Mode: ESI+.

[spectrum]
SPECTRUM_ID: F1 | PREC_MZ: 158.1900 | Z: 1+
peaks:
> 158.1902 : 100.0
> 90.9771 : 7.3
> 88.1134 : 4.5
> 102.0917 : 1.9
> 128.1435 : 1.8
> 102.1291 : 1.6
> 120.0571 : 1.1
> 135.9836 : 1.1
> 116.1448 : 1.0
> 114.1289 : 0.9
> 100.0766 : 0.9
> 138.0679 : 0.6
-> Ion formula C10H24N+; adduct and structure open. A better scan would help confirm this. RT 405 s.

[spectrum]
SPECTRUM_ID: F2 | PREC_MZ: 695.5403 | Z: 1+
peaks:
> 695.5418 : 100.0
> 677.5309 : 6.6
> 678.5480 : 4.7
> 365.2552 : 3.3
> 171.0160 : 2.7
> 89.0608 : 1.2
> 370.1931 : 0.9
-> Reads as inorganic or metal-containing ion. A better scan would help confirm this. RT 406 s.

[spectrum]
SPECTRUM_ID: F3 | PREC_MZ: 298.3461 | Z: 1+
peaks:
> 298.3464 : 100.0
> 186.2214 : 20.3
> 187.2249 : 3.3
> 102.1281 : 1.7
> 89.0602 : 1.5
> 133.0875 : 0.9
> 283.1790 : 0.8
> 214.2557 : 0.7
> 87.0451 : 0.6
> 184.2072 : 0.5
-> Ion formula C20H44N+; adduct and structure open. Class: Organonitrogen compounds. A better scan would help confirm this. RT 407 s.
Assigned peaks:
- 102.1281: C6H16N+
- 186.2214: C12H28N+
- 298.3464: C20H44N+ (precursor)

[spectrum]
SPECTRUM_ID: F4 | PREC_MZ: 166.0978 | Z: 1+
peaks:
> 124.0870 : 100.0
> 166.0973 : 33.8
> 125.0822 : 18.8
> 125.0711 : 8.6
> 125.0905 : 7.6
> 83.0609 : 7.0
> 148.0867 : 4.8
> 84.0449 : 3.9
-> Ion C8H12N3O+, likely [M+H]+ of C8H11N3O; structure open. RT 408 s.
Assigned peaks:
- 83.0609: C4H7N2+
- 124.0870: C6H10N3+
- 125.0711: C6H9N2O+
- 148.0867: C8H10N3+
- 166.0973: C8H12N3O+ (precursor)
Structure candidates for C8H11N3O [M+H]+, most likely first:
- N-(2,5-dimethylpyrimidin-4-yl)acetamide, CC(=O)Nc1nc(C)ncc1C (in silico) 0.09
- CC(=O)Nc1cnc(C)nc1C (in silico) 0.04
- CC(=O)Nc1nc(C)cnc1C (in silico) 0.04
- not listed 0.83

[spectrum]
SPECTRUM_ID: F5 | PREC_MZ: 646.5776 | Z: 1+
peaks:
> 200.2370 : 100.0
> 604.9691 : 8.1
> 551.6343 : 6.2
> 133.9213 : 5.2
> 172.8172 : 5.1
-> Tentative formulas, best first: C41H76NO4+ (score 0.36, explains 50%). RT 410 s.

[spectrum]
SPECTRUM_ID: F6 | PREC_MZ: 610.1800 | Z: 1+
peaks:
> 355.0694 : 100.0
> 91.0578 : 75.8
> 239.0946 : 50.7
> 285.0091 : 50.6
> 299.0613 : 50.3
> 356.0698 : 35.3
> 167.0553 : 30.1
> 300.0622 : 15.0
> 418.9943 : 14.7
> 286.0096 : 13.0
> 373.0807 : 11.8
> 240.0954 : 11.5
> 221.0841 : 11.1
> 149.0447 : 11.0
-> Reads as siloxane background ion. RT 410 s.

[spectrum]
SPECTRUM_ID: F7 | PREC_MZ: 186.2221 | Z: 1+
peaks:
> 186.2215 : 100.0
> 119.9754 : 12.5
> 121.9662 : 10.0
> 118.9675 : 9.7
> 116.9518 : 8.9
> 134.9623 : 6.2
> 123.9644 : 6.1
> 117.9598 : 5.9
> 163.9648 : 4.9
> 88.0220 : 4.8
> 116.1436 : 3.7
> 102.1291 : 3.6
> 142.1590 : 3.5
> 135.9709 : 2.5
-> Ion formula probably C12H28N+. Possibly formed in the source. RT 411 s.

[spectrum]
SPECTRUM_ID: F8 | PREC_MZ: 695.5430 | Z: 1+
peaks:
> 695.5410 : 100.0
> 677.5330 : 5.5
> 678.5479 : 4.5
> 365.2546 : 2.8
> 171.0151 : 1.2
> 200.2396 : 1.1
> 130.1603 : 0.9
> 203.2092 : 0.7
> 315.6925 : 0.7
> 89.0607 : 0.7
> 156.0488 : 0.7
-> Reads as inorganic or metal-containing ion. RT 412 s.

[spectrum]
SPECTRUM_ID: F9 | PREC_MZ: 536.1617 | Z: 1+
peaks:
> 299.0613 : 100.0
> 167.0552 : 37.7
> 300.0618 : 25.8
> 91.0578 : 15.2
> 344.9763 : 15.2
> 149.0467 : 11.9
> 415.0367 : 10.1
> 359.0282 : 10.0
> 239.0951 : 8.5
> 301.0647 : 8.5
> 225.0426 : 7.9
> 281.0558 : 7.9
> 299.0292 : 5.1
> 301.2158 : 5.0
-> Reads as siloxane background ion. RT 412 s.

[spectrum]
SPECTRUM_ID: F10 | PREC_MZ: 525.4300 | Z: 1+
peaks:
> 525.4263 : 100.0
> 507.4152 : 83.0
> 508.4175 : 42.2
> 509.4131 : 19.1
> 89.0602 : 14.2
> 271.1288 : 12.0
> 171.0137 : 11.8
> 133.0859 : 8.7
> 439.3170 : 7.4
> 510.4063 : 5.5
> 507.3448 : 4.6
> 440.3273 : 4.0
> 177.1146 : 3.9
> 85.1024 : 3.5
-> Fragments with one fitting formula: 133.0859 C6H13O3+, 89.0602 C4H9O2+. Often a marker: 89.0602 (polyethylene glycol unit); isomers are possible. RT 414 s.

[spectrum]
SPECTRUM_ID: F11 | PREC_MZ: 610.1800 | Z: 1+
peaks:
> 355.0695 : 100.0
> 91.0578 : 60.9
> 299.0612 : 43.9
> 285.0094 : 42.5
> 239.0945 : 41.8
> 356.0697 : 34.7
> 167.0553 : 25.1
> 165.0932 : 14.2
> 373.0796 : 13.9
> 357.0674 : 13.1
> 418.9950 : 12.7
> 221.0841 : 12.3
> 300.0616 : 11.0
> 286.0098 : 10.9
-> Reads as siloxane background ion. RT 415 s.

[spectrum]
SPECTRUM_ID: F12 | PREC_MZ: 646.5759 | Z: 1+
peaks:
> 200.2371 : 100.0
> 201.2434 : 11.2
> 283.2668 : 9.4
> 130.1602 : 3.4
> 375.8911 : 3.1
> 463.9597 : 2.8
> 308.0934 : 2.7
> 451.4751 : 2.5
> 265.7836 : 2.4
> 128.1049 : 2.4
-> Tentative formulas, best first: C41H76NO4+ (score 0.63, explains 47%). RT 416 s.

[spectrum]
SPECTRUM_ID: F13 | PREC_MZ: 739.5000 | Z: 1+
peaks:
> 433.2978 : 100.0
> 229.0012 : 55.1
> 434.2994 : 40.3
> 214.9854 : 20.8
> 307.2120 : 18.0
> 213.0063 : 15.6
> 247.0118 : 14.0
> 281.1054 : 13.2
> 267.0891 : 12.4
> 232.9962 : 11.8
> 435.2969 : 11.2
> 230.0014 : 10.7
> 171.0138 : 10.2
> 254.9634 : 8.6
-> Tentative formulas, best first: C40H72N2O8P+ (score 0.15, explains 93%). RT 416 s.

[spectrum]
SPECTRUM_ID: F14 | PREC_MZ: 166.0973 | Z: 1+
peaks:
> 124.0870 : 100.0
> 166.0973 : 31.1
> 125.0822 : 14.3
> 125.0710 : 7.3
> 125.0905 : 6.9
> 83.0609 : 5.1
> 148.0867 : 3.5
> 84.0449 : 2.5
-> Ion C8H12N3O+, likely [M+H]+ of C8H11N3O; structure open. RT 416 s.
Assigned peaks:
- 83.0609: C4H7N2+
- 124.0870: C6H10N3+
- 125.0710: C6H9N2O+
- 166.0973: C8H12N3O+ (precursor)
Structure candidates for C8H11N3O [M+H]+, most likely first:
- N-(2,5-dimethylpyrimidin-4-yl)acetamide, CC(=O)Nc1nc(C)ncc1C (in silico) 0.09
- CC(=O)Nc1cnc(C)nc1C (in silico) 0.04
- CC(=O)Nc1nc(C)cnc1C (in silico) 0.04
- not listed 0.83

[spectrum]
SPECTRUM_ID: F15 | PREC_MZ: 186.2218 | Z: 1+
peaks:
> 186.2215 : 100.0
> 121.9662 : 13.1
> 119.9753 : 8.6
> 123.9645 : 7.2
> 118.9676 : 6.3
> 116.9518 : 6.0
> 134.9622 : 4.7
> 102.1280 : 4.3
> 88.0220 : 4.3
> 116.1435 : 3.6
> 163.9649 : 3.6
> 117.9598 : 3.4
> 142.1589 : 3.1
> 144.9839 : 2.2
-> Ion formula probably C12H28N+. Possibly formed in the source. RT 416 s.

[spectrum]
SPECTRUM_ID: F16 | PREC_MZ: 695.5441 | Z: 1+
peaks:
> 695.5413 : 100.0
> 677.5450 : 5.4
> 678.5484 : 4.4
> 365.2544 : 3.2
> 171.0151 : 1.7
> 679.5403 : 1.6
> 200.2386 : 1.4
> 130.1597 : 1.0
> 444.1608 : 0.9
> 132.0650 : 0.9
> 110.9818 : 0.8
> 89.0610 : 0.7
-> Reads as inorganic or metal-containing ion. A better scan would help confirm this. RT 417 s.

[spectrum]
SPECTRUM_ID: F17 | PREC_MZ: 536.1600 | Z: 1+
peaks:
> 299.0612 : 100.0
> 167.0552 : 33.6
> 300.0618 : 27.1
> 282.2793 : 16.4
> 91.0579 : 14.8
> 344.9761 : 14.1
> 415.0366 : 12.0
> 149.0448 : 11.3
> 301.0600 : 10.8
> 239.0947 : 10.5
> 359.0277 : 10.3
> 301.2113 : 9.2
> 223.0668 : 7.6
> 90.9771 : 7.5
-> Reads as siloxane background ion. RT 422 s.

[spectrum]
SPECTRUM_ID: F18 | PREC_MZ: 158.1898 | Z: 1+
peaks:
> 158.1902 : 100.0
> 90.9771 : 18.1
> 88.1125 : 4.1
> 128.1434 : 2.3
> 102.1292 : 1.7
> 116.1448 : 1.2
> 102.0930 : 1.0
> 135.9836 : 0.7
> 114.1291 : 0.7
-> Ion formula probably C10H24N+. This spectrum alone may not be enough to confirm it. RT 424 s.

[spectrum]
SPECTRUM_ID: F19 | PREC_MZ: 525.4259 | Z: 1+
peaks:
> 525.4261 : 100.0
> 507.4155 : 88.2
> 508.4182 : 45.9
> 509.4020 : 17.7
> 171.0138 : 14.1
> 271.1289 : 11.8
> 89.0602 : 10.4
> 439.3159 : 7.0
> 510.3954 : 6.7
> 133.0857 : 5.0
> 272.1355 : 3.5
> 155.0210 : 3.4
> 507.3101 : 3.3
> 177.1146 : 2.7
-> Losses from the precursor: H2O to 507.4155. Fragments with one fitting formula: 89.0602 C4H9O2+. RT 425 s.

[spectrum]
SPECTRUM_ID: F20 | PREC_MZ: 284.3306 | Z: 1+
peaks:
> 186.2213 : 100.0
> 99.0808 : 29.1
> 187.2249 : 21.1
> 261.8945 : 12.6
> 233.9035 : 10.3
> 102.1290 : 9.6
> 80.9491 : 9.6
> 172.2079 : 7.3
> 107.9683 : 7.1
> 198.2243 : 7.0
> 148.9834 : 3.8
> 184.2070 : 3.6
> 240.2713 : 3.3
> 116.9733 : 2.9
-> Tentative formulas, best first: C19H42N+ (score 0.12, explains 25%). RT 425 s.

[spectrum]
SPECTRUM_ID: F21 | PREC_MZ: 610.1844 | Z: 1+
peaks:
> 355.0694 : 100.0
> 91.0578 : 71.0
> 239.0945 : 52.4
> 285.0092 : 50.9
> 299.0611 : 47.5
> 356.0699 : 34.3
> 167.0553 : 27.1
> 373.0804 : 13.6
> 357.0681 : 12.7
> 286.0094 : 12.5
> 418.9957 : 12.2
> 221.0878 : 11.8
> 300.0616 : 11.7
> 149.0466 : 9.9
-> Reads as siloxane background ion. RT 427 s.

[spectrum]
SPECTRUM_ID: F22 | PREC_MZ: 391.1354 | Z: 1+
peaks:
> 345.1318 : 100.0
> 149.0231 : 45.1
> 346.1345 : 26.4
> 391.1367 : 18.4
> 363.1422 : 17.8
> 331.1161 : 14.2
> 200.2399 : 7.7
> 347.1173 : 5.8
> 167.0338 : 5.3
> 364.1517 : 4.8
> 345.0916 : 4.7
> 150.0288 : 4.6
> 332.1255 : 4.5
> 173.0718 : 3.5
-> Losses from the precursor: CO to 363.1422, CH2O2 to 345.1318, C2H4O2 to 331.1161. RT 428 s.

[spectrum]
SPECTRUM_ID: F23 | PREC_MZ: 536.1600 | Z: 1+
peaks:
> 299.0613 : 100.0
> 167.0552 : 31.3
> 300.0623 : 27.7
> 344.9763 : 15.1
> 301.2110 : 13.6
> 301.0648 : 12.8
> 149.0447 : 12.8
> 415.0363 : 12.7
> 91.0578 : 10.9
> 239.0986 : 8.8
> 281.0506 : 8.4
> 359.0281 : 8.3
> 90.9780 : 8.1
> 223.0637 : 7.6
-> Reads as siloxane background ion. RT 429 s.

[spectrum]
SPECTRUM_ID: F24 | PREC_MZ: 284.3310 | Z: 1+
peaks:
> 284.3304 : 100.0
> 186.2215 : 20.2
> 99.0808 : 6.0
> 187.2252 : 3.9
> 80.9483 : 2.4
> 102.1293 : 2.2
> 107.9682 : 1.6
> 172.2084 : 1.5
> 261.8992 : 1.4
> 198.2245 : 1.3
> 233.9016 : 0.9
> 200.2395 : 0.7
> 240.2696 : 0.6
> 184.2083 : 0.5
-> Ion formula probably C19H42N+. This spectrum alone may not be enough to confirm it. RT 431 s.
Assigned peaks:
- 186.2215: C12H28N+
- 284.3304: C19H42N+ (precursor)

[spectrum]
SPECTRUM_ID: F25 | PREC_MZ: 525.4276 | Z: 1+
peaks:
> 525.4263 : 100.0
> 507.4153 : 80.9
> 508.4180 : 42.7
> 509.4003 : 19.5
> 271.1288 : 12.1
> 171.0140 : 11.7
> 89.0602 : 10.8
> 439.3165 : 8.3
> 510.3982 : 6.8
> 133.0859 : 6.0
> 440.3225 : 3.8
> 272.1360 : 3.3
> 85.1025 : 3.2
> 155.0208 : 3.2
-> Fragments with one fitting formula: 133.0859 C6H13O3+, 89.0602 C4H9O2+. RT 431 s.

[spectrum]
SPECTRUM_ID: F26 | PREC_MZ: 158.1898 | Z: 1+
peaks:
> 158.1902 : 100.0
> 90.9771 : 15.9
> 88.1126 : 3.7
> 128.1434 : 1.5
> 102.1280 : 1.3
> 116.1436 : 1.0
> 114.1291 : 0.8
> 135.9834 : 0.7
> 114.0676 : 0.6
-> Ion formula probably C10H24N+. This spectrum alone may not be enough to confirm it. RT 432 s.

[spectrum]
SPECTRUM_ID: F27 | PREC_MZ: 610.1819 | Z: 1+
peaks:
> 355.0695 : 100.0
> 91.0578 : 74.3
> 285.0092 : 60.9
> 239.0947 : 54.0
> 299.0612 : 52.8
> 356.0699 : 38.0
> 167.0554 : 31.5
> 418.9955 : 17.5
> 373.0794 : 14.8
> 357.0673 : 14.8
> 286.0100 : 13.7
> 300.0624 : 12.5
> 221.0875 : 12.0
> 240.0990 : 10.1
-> Reads as siloxane background ion. RT 433 s.

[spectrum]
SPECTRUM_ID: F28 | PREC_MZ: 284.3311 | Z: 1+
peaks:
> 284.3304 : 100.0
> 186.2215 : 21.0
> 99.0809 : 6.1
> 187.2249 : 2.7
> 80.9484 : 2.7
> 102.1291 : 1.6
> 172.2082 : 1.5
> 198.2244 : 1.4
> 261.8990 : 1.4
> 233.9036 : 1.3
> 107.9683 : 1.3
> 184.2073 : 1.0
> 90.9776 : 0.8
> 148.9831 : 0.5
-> Ion formula probably C19H42N+. This spectrum alone may not be enough to confirm it. RT 436 s.
Assigned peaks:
- 186.2215: C12H28N+
- 284.3304: C19H42N+ (precursor)

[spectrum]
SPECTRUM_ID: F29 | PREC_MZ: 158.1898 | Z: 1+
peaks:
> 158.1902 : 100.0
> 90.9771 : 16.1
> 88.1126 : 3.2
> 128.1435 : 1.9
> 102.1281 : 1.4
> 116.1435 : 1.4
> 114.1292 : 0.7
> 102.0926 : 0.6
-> Fragments with one fitting formula: 128.1435 C8H18N+, 116.1435 C7H18N+, 102.1281 C6H16N+, 88.1126 C5H14N+. RT 438 s.

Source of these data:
Study organism: Homo sapiens
Instrument: Q Exactive
Preparation in this study: Soil swab extracts analysed by LC-MS/MS on a Q Exactive; injection blanks and an extraction blank included.
Treatment: corpse decomposition
Time: 4 days since placement
Material: soil beneath corpse left hip
Setting: pine forest
Health: pre rupture
Dataset: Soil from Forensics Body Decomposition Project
Tags: Corpse, Swab, Decomposition
